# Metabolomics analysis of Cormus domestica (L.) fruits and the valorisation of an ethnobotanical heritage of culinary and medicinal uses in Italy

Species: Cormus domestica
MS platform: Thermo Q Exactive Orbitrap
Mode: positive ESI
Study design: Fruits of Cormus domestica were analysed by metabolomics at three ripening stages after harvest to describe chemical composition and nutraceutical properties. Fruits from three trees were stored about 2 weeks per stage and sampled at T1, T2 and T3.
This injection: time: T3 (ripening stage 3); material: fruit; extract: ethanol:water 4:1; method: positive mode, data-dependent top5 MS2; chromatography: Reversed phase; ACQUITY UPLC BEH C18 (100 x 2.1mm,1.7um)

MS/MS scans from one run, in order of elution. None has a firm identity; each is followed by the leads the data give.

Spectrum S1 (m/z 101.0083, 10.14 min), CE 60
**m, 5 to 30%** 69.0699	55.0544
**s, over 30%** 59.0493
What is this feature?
Not annotated. The spectrum may be mixed.

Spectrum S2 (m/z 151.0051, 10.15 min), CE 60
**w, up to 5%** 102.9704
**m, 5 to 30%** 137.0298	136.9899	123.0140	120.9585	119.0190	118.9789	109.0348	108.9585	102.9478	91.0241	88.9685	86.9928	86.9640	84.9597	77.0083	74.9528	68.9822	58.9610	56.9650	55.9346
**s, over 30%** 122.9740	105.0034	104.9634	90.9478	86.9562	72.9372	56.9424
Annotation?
Likely inorganic or metal-containing ion. The spectrum may be mixed.

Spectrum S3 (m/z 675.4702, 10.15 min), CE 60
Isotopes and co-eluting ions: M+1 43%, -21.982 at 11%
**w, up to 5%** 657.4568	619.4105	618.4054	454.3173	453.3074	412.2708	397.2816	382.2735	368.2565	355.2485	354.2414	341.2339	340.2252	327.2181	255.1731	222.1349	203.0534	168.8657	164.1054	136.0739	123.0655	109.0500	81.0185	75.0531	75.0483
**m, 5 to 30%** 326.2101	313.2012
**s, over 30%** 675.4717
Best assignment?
By mass alone: 123.0655 C4H11O4+, 109.0500 C3H9O4+.

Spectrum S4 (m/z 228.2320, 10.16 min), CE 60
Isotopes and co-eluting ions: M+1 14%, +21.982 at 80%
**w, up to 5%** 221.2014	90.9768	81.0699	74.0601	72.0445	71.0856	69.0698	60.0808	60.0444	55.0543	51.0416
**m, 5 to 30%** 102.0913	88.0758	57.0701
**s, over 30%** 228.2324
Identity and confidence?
[M+H]+ of C14H29NO; probably Tetradecanamide, CCCCCCCCCCCCCC(N)=O or a near isomer.
Peaks:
55.0543 C4H7+
57.0701 C4H9+
60.0444 C2H6NO+
60.0808 C3H10N+
69.0698 C5H9+
71.0856 C5H11+
72.0445 C3H6NO+
74.0601 C3H8NO+
81.0699 C6H9+
88.0758 C4H10NO+
102.0913 C5H12NO+
228.2324 precursor
Structure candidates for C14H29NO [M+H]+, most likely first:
88% Tetradecanamide, CCCCCCCCCCCCCC(N)=O
12% not listed

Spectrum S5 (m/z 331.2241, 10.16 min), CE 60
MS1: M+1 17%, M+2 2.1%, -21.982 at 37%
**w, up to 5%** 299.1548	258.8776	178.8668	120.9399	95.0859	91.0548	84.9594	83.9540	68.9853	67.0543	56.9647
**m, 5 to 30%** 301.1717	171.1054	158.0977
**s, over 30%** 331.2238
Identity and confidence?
Ion formula C19H32NaO3+; adduct and structure open. Another ion of the same compound would help confirm this.

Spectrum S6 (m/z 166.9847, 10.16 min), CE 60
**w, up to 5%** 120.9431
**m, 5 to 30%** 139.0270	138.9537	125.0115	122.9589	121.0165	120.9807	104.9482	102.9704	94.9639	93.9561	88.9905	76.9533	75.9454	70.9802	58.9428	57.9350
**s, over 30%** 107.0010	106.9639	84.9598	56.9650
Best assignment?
Likely inorganic or metal-containing ion. The spectrum may be mixed.

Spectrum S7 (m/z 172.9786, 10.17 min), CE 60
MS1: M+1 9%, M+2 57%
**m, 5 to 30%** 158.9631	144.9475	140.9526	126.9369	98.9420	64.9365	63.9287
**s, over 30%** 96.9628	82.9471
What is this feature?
Likely inorganic or metal-containing ion.

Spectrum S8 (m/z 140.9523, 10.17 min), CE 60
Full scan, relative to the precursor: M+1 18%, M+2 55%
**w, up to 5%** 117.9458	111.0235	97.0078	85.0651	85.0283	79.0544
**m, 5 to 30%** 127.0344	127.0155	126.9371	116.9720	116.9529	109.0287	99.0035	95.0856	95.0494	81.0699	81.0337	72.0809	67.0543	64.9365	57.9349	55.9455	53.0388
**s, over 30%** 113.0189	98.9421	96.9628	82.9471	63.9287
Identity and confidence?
Neutral losses: C2H2O to 98.9421, CO2 to 96.9628.

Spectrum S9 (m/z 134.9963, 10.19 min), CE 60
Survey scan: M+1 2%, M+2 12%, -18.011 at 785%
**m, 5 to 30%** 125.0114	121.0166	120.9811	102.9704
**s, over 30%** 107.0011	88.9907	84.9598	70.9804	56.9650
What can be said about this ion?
Probably not a sample metabolite as such: calcium adduct ion, CaC2H7O4+.

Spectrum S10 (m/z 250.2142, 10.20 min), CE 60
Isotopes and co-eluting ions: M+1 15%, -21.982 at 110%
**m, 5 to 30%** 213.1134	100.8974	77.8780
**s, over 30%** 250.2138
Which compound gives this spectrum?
Ion formula C14H29NNaO+; adduct and structure open. Another ion of the same compound would help confirm this.

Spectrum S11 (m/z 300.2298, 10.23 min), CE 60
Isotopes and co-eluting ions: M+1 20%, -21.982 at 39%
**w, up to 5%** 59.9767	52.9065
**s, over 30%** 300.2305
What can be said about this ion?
Ion formula C18H31NNaO+; adduct and structure open. Another ion of the same compound would help confirm this.

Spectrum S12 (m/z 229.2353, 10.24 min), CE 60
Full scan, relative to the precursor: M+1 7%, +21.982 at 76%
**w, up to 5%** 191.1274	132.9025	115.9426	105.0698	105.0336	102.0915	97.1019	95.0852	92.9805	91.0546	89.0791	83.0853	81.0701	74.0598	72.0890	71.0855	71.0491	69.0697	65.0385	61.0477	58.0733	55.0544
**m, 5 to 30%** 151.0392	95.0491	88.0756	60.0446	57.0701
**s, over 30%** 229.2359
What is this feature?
[M+H]+ of C14H29NO; probably Tetradecanamide, CCCCCCCCCCCCCC(N)=O or a near isomer. Likely class: Fatty Acyls. The selected precursor is its M+1 isotope peak.

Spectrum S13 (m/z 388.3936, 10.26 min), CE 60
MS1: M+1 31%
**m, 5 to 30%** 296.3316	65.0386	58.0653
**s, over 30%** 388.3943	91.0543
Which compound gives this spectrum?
[M]+ of C27H50N; probably N-Benzyldimethylstearyl ammonium, CCCCCCCCCCCCCCCCCC[N+](C)(C)Cc1ccccc1 or a near isomer.
Peaks:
58.0653 C3H8N+
65.0386 C5H5+
91.0543 C7H7+
296.3316 C20H42N+ (C7H8 lost)
388.3943 precursor
Structure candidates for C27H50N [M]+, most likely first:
87% N-Benzyldimethylstearyl ammonium, CCCCCCCCCCCCCCCCCC[N+](C)(C)Cc1ccccc1
13% not listed

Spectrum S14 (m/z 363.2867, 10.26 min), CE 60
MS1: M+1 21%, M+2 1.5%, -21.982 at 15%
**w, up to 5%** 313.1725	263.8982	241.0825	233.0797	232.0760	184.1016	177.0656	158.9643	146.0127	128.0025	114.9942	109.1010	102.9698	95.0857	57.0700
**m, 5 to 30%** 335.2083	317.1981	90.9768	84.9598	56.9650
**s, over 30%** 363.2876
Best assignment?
By mass alone: 109.1010 C8H13+, 95.0857 C7H11+, 57.0700 C4H9+.

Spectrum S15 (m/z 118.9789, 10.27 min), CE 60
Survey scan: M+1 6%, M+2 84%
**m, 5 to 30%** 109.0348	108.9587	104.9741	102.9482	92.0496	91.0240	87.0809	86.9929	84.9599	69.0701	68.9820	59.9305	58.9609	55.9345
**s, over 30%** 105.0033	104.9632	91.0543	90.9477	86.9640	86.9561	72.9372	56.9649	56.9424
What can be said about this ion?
Neutral losses: C2H4 to 90.9477, C2H6O to 72.9372.

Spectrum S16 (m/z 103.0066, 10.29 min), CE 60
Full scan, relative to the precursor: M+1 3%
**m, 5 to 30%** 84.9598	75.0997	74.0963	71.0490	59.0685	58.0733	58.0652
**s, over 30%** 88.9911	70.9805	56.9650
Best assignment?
Probably not a sample metabolite as such: calcium adduct ion, CaC2H7O2+.

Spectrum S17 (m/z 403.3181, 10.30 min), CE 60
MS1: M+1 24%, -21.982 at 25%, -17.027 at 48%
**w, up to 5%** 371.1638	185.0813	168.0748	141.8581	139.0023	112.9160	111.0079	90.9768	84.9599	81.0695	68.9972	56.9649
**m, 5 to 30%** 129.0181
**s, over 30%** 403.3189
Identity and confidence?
By mass alone: 129.0181 C5H5O4+, 111.0079 C5H3O3+.

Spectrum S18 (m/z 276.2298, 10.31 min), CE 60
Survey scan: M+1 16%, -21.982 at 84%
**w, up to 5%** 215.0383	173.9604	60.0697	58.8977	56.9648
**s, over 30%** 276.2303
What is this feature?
Ion formula C16H31NNaO+; adduct and structure open. Another ion of the same compound would help confirm this.

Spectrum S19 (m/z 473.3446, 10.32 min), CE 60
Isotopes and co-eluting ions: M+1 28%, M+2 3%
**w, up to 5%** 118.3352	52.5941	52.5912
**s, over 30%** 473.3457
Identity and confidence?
Best ion formula, uncertain: C24H50NaO7+. Another ion of the same compound would help confirm this.
